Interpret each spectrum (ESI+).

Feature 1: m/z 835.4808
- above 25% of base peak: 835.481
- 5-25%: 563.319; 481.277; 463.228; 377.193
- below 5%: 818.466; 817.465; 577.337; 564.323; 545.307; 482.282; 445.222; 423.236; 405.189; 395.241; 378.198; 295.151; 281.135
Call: Tentative composition C43H72NaO14+. RT 11.2 min.
Assigned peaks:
835.481 C43H72NaO14+ precursor
577.337 C30H50NaO9+
563.319 C29H48NaO9+
481.277 C24H42NaO8+
445.222 C23H34NaO7+
423.236 C21H36NaO7+
405.189 C20H30NaO7+
395.241 C20H36NaO6+
295.151 C14H24NaO5+

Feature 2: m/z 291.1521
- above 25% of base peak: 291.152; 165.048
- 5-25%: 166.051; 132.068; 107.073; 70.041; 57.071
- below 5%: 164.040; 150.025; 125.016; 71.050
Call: Ranked ion formulas (unconfirmed): C16H23N2OS+ 0.52. If right, neutral C16H22N2OS, [M+H]+. Assuming C16H23N2OS+: fragment formulas: 165.048 C8H9N2S+, 57.071 C4H9+. RT 11.2 min.

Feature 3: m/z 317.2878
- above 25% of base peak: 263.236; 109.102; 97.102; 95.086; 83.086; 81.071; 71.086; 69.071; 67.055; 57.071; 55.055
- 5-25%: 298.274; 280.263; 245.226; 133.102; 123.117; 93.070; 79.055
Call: Likely formula C18H34O3 ([M+NH4]+, ion C18H38NO3+). The selected precursor is its M+1 isotope peak. RT 11.4 min.

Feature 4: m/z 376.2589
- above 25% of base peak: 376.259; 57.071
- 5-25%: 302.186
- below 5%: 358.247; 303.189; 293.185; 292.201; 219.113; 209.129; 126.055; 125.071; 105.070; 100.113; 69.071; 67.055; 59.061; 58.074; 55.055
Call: Tentatively CC(C)(C)C(=O)Nc1cc(NC(=O)C(C)(C)C)cc(NC(=O)C(C)(C)C)c1 or a related isomer (C21H33N3O3, [M+H]+). Class: Benzene and substituted derivatives. RT 11.4 min.
Assigned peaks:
376.259 C21H34N3O3+ precursor
302.186 C17H24N3O2+ (loss of C4H10O)
209.129 C11H17N2O2+
125.071 C6H9N2O+
59.061 C2H7N2+
57.071 C4H9+
Ranked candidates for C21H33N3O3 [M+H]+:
CC(C)(C)C(=O)Nc1cc(NC(=O)C(C)(C)C)cc(NC(=O)C(C)(C)C)c1 (0.39)
CC(C)CC(=O)Nc1cc(NC(=O)C(C)(C)C)cc(NC(=O)C(C)(C)C)c1 (0.05)
N-[3,5-bis(2-methylbutanoylamino)phenyl]-2-methylbutanamide, CCC(C)C(=O)Nc1cc(NC(=O)C(C)CC)cc(NC(=O)C(C)CC)c1 (0.04)
other (0.52)

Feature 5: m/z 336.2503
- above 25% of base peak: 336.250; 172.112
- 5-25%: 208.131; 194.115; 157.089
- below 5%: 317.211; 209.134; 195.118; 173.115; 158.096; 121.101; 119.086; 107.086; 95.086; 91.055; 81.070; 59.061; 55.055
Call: The ion is C18H35NNaO3+. This ion alone may not settle the call. RT 11.4 min.

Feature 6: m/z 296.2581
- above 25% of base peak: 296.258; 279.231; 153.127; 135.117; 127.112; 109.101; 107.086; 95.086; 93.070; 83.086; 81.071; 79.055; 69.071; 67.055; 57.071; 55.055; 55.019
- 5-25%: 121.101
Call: The ion is C18H34NO2+. RT 11.4 min.
Assigned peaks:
296.258 C18H34NO2+ precursor
153.127 C10H17O+
135.117 C10H15+
127.112 C8H15O+
121.101 C9H13+
109.101 C8H13+
107.086 C8H11+
95.086 C7H11+
93.070 C7H9+
83.086 C6H11+
81.071 C6H9+
79.055 C6H7+
69.071 C5H9+
67.055 C5H7+
57.071 C4H9+
55.055 C4H7+
55.019 C3H3O+

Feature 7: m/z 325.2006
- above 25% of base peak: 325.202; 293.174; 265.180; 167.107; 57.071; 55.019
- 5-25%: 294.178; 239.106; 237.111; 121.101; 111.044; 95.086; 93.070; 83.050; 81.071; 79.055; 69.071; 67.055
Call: Likely formula C18H28O5 ([M+H]+, ion C18H29O5+). RT 11.5 min.
Assigned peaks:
325.202 C18H29O5+ precursor
293.174 C17H25O4+ (loss of CH4O)
265.180 C16H25O3+ (loss of C2H4O2)
167.107 C10H15O2+
121.101 C9H13+
111.044 C6H7O2+
95.086 C7H11+
93.070 C7H9+
83.050 C5H7O+
81.071 C6H9+
79.055 C6H7+
69.071 C5H9+
67.055 C5H7+
57.071 C4H9+
55.019 C3H3O+

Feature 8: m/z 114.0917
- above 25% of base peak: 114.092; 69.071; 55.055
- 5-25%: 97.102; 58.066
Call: [M+H]+ of C6H11NO, probably Caprolactam, OC1=NCCCCC1. RT 11.5 min.
Assigned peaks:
114.092 C6H12NO+ precursor
69.071 C5H9+ (loss of CH3NO)
58.066 C3H8N+ (loss of C3H4O)
55.055 C4H7+ (loss of C2H5NO)
Ranked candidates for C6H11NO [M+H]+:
Caprolactam, OC1=NCCCCC1 (0.78)
other (0.22)

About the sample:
Organism listed for the study: Water
Material: river water passive sampler extract
Method: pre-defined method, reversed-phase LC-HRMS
